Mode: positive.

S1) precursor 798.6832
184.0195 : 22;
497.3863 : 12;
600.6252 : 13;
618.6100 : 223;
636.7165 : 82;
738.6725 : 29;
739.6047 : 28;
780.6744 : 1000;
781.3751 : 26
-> Probably HexCer 41:1;O2, C47H91NO8, as [M+H]+. This scan alone may not settle the call. It comes off at 1439 s.
Peak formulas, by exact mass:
- m/z 618.6100 C45H78+•
- m/z 780.6744 C47H90NO7+ (loss of H2O)

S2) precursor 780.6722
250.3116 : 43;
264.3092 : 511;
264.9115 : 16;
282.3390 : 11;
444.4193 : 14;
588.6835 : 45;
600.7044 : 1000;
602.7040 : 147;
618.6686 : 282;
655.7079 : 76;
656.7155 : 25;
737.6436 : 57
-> Composition C47H90NO7+; not identified further. This scan alone may not settle the call. Some main peaks are unassigned, so the spectrum may be mixed. It comes off at 1439 s.

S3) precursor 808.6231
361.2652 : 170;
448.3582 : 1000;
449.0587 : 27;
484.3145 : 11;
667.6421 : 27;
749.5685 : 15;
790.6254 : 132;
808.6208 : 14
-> Composition C47H87NO7P+; not identified further. This scan alone may not settle the call. It comes off at 1443 s.

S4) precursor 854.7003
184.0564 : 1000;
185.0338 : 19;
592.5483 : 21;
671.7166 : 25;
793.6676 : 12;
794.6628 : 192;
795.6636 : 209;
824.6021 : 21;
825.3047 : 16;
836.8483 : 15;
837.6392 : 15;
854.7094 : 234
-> Best ion formula, uncertain: C50H97NO7P+. This scan alone may not settle the call. It comes off at 1444 s.

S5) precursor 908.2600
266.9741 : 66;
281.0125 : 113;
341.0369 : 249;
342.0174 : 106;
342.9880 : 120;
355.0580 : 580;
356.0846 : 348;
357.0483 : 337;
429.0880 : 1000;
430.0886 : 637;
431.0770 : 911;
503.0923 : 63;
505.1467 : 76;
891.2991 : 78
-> Reads as siloxane background ion. This scan alone may not settle the call. It comes off at 1447 s.

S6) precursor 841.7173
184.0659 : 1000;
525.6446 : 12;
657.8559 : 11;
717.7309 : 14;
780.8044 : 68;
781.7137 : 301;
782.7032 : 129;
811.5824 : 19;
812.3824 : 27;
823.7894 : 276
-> Probably SM 44:2;O2, C49H97N2O6P, as [M+H]+. This scan alone may not settle the call. It comes off at 1447 s.

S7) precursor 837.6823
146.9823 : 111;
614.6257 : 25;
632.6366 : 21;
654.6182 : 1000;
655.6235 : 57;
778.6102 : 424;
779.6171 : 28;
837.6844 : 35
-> Probably SM 42:1;O2, C47H95N2O6P, as [M+Na]+. It comes off at 1453 s.
Peak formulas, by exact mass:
- m/z 146.9823 C2H5NaO4P+
- m/z 778.6102 C44H86NNaO6P+ (loss of C3H9N)
- m/z 837.6844 precursor

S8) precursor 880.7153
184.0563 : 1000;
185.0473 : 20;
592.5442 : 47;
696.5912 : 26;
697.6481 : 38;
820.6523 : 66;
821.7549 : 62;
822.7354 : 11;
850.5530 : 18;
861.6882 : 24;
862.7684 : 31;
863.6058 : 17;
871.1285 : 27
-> Best ion formula, uncertain: C52H99NO7P+. This scan alone may not settle the call. It comes off at 1454 s.

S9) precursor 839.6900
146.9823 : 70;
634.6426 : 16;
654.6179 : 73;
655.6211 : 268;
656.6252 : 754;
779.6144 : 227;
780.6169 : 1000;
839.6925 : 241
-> Best ion formula, uncertain: C47H95N2NaO6P+. The selected precursor is its M+2 isotope peak. It comes off at 1454 s.

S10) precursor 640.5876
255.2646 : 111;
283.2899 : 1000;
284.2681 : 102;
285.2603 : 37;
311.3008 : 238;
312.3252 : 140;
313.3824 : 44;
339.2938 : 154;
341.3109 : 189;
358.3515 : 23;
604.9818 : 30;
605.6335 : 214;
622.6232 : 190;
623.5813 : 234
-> Best ion formula, uncertain: C39H78NO5+. Some main peaks are unassigned, so the spectrum may be mixed. It comes off at 1456 s.

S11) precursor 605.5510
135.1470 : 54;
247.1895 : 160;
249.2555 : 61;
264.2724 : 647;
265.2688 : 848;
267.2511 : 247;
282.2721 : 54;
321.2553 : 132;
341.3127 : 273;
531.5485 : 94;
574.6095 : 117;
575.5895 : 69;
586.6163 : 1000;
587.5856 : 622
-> Composition C39H73O4+; not identified further. This scan alone may not settle the call. It comes off at 1457 s.

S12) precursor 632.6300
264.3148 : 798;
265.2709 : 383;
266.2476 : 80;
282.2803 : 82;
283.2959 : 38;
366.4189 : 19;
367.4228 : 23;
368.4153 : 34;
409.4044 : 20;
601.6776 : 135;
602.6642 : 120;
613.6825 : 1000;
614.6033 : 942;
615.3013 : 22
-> Reads as inorganic or metal-containing ion. This scan alone may not settle the call. It comes off at 1465 s.

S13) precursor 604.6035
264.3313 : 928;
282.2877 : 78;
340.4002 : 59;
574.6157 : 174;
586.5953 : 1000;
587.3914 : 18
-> Best ion formula, uncertain: C40H78NO2+. Some main peaks are unassigned, so the spectrum may be mixed. It comes off at 1467 s.

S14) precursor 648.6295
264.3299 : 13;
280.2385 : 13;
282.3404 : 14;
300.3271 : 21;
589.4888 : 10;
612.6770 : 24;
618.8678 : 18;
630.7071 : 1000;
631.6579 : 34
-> Composition C42H82NO3+; not identified further. This scan alone may not settle the call. Some main peaks are unassigned, so the spectrum may be mixed. It comes off at 1467 s.

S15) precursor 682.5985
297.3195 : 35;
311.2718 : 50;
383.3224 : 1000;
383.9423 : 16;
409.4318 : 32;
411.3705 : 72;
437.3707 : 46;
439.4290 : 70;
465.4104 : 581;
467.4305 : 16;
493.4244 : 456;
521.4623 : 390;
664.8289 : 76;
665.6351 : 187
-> Composition C41H80NO6+; not identified further. It comes off at 1471 s.

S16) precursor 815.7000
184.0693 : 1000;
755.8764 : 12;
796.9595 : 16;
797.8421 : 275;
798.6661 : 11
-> Composition C47H96N2O6P+; not identified further. It comes off at 1473 s.

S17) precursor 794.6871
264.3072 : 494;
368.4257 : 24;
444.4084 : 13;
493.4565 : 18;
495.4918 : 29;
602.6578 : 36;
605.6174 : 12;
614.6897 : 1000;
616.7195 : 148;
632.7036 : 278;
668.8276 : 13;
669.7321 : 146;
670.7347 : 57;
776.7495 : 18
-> Composition C48H92NO7+; not identified further. This scan alone may not settle the call. It comes off at 1473 s.

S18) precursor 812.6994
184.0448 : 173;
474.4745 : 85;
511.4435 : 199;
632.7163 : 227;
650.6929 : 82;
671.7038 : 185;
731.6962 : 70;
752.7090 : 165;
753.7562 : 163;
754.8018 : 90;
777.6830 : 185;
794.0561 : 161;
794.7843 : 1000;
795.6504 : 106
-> Best ion formula, uncertain: C48H94NO8+. This scan alone may not settle the call. It comes off at 1474 s.

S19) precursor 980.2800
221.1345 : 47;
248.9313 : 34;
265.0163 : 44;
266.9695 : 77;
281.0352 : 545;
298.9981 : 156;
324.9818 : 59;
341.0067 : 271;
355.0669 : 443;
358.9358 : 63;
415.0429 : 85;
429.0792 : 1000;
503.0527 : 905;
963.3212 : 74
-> Reads as siloxane background ion. This scan alone may not settle the call. It comes off at 1478 s.

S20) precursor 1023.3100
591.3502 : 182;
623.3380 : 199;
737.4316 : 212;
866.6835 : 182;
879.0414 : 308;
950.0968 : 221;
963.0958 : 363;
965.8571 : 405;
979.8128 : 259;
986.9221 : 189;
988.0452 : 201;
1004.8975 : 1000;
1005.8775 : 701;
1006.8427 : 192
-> Best ion formula, uncertain: C45H55N2O25+. This ion alone may not settle the call. It comes off at 1479 s.

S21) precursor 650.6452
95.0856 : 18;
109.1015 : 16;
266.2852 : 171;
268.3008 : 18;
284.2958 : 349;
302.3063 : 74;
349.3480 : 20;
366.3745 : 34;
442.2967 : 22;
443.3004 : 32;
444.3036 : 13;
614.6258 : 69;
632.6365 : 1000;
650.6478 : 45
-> A weak lead: Cer 42:1;O2, C42H83NO3, [M+H]+. It comes off at 1482 s.
Peak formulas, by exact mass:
- m/z 266.2852 C18H36N+
- m/z 284.2958 C18H38NO+
- m/z 302.3063 C18H40NO2+
- m/z 614.6258 C42H80NO+ (loss of 2 H2O)
- m/z 632.6365 C42H82NO2+ (loss of H2O)
- m/z 650.6478 precursor

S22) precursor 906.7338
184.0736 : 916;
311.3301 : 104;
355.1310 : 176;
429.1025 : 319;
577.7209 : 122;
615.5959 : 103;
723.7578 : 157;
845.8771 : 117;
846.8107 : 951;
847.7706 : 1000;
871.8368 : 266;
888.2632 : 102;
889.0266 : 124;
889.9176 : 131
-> Best ion formula, uncertain: C54H101NO7P+. This scan alone may not settle the call. It comes off at 1484 s.

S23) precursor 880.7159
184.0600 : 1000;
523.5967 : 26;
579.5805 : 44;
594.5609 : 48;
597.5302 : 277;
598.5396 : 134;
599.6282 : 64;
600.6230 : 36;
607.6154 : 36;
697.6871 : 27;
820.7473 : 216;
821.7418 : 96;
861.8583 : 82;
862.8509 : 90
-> Probably PC O-44:4, C52H98NO7P, as [M+H]+. This scan alone may not settle the call. It comes off at 1487 s.
Peak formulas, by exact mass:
- m/z 184.0600 C8H10NO4+
- m/z 594.5609 C41H72NO+

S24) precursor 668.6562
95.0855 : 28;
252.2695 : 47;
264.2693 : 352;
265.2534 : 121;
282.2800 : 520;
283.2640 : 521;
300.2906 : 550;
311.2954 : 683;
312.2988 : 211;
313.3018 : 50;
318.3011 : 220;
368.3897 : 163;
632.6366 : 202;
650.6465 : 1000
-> Probably Cer 42:0;O3, C42H85NO4, as [M+H]+. It comes off at 1490 s.
Peak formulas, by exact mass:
- m/z 252.2695 C17H34N+
- m/z 264.2693 C18H34N+
- m/z 265.2534 C18H33O+
- m/z 282.2800 C18H36NO+
- m/z 283.2640 C18H35O2+
- m/z 300.2906 C18H38NO2+
- m/z 311.2954 C20H39O2+
- m/z 318.3011 C18H40NO3+
- m/z 368.3897 C24H50NO+
- m/z 632.6366 C42H82NO2+ (loss of 2 H2O)
- m/z 650.6465 C42H84NO3+ (loss of H2O)

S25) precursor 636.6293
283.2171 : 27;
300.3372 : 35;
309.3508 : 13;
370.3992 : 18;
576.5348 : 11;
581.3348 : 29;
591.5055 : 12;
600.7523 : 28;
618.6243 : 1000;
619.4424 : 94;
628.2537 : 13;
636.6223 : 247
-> Reads as inorganic or metal-containing ion. This scan alone may not settle the call. It comes off at 1495 s.

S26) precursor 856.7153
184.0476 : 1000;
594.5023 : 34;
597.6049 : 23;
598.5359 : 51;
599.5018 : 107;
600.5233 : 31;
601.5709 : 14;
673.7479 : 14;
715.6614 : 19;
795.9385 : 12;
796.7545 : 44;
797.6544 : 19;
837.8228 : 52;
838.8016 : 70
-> Best ion formula, uncertain: C50H99NO7P+. This scan alone may not settle the call. Some main peaks are unassigned, so the spectrum may be mixed. It comes off at 1497 s.

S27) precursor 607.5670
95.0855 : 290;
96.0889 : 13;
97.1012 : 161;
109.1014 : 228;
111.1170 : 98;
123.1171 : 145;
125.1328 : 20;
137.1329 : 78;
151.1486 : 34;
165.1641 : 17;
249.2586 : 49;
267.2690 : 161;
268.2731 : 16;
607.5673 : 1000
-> Composition C39H75O4+; not identified further. It comes off at 1501 s.
Peak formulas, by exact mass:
- m/z 95.0855 C7H11+
- m/z 97.1012 C7H13+
- m/z 109.1014 C8H13+
- m/z 111.1170 C8H15+
- m/z 123.1171 C9H15+
- m/z 125.1328 C9H17+
- m/z 137.1329 C10H17+
- m/z 151.1486 C11H19+
- m/z 165.1641 C12H21+
- m/z 249.2586 C18H33+
- m/z 267.2690 C18H35O+
- m/z 607.5673 precursor

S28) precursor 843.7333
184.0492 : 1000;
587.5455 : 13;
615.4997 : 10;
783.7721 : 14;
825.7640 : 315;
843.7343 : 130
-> Probably SM 44:1;O2, C49H99N2O6P, as [M+H]+. This scan alone may not settle the call. It comes off at 1502 s.

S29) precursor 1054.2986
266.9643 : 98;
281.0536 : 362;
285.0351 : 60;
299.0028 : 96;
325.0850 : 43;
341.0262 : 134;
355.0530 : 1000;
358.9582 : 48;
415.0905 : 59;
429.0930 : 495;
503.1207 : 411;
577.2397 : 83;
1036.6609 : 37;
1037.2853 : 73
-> Reads as siloxane background ion. This scan alone may not settle the call. It comes off at 1504 s.

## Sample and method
Mass spectrometer: LTQ Velos ETD
Preparation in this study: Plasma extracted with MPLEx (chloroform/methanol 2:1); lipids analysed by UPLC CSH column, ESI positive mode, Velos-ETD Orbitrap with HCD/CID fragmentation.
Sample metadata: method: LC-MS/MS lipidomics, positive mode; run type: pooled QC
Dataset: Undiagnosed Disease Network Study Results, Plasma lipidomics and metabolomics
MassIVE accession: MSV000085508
